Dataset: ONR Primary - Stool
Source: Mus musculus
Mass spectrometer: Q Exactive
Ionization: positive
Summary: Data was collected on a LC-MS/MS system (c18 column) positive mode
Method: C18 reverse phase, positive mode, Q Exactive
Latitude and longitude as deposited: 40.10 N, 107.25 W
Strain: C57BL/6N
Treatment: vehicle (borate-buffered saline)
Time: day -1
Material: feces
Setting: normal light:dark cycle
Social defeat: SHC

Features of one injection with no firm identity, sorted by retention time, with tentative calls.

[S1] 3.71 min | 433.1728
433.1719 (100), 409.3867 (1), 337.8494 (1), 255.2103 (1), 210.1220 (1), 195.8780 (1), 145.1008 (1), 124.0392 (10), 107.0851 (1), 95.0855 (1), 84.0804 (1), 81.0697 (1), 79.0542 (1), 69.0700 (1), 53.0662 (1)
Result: Best ion formula, uncertain: C23H26N2NaO5+. A better scan would help confirm this. Confidence 0.78.
Peak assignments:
  433.1719 precursor
  145.1008 C11H13+
  124.0392 C6H6NO2+
  107.0851 C8H11+
  95.0855 C7H11+
  84.0804 C5H10N+
  81.0697 C6H9+
  79.0542 C6H7+
  69.0700 C5H9+

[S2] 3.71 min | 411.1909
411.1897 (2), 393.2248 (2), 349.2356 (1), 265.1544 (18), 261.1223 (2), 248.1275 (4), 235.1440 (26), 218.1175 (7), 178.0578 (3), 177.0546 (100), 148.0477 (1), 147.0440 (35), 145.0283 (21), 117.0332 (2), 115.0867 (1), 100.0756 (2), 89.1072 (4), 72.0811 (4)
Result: [M+H]+ of C23H26N2O5, probably COc1cc(C=CC(=O)NCCCCNC(=O)C=Cc2ccc(O)cc2)ccc1O. Class: Cinnamic acids and derivatives. Confidence 0.71.
Chance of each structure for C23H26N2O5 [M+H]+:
  COc1cc(C=CC(=O)NCCCCNC(=O)C=Cc2ccc(O)cc2)ccc1O, p=0.71
  Coumaroyl feruloylputrescine, COc1cc(C=CC(=O)N(CCCCN)C(=O)C=Cc2ccc(O)cc2)ccc1O, p=0.04
  not listed, p=0.25
Peak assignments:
  411.1897 precursor
  265.1544 C14H21N2O3+
  235.1440 C13H19N2O2+ from *NCCCCNC(=O)C=Cc1ccc(O)cc1
  218.1175 C13H16NO2+ from *CCCCNC(=O)C=Cc1ccc(O)cc1
  177.0546 C10H9O3+ feruloyl acylium
  147.0440 C9H7O2+ coumaroyl acylium
  145.0283 C9H5O2+

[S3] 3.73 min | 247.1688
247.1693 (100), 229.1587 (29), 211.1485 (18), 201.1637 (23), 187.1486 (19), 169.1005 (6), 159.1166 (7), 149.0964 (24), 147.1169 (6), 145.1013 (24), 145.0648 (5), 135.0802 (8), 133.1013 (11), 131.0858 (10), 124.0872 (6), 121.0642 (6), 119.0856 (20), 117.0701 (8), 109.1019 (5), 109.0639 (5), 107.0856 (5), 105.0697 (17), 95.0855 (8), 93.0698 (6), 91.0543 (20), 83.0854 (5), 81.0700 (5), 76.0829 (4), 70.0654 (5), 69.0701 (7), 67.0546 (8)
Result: Neutral losses: H2O to 229.1587, 2 H2O to 211.1485, CH2O2 to 201.1637, C2H4O2 to 187.1486. Small ions: 159.1166 C12H15+, 149.0964 C10H13O+, 147.1169 C11H15+, 145.1013 C11H13+, 135.0802 C9H11O+, 133.1013 C10H13+, 131.0858 C10H11+, 124.0872 C6H10N3+, 119.0856 C9H11+, 117.0701 C9H9+, 107.0856 C8H11+, 105.0697 C8H9+, 95.0855 C7H11+, 93.0698 C7H9+, 91.0543 C7H7+, 83.0854 C6H11+, 81.0700 C6H9+, 70.0654 C4H8N+, 69.0701 C5H9+, 67.0546 C5H7+. Possible markers: 91.0543 (benzyl or tropylium), 70.0654 (proline immonium). No formula scored well. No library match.

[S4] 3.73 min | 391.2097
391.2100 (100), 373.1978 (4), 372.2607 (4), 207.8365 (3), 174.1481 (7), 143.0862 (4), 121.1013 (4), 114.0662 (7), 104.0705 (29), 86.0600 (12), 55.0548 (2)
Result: Best ion formula, uncertain: C20H32NaO6+. A better scan would help confirm this.

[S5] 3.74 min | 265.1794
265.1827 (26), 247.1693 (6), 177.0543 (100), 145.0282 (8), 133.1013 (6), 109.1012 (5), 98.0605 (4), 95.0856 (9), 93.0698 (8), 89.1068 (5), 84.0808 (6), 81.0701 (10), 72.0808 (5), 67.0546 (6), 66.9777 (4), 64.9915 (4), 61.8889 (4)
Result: Best ion formula, uncertain: C16H25O3+. This ion alone may not settle the call. Some main peaks are unassigned, so the spectrum may be mixed.

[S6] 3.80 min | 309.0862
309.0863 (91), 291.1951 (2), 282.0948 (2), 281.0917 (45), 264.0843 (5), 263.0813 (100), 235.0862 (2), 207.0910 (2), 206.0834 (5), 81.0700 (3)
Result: [M+H]+ of C17H12N2O4, probably Flazin, O=C(O)c1cc2c([nH]c3ccccc32)c(-c2ccc(CO)o2)n1. Confidence 0.76.
Chance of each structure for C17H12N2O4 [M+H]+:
  Flazin, O=C(O)c1cc2c([nH]c3ccccc32)c(-c2ccc(CO)o2)n1, p=0.76
  not listed, p=0.24
Peak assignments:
  309.0863 precursor
  281.0917 C16H13N2O3+ loss of CO
  263.0813 C16H11N2O2+ loss of CH2O2

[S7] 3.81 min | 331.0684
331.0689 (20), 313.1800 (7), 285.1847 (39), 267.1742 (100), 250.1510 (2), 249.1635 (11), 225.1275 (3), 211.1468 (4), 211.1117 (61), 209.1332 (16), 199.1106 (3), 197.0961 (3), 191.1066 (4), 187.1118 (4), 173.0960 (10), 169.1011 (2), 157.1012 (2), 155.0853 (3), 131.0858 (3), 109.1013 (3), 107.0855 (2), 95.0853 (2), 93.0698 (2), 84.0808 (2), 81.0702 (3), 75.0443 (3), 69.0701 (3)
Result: The ion is C17H12N2NaO4+. This ion alone may not settle the call. Some main peaks are unassigned, so the spectrum may be mixed.

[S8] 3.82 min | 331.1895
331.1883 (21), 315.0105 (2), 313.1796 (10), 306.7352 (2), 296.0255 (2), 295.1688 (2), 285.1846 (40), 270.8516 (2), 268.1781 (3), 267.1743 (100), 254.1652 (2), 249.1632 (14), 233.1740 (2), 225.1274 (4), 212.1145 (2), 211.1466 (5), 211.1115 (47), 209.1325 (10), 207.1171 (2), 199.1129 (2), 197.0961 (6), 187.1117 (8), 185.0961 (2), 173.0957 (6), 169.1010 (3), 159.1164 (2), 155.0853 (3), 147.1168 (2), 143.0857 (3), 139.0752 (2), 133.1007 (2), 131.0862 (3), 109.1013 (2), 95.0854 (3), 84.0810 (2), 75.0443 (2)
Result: Tentatively 15-Hydroxy-7-oxodehydroabietic acid, CC(C)(O)c1ccc2c(c1)C(=O)CC1C(C)(C(=O)O)CCCC21C or a related isomer (C20H26O4, [M+H]+). Class: Prenol lipids. Confidence 0.66.
Chance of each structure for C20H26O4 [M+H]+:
  15-Hydroxy-7-oxodehydroabietic acid, CC(C)(O)c1ccc2c(c1)C(=O)CC1C(C)(C(=O)O)CCCC21C, p=0.24
  C=C(CO)c1ccc2c(c1)C(O)CC1C(C)(C(=O)O)CCCC21C, p=0.12
  not listed, p=0.64
Peak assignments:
  331.1883 precursor
  313.1796 C20H25O3+ loss of H2O
  285.1846 C19H25O2+ loss of CH2O2
  267.1743 C19H23O+ loss of CH2O2 + H2O
  249.1632 C19H21+ loss of CH6O4
  211.1115 C15H15O+
  209.1325 C16H17+
  197.0961 C14H13O+
  187.1117 C13H15O+
  173.0957 C12H13O+
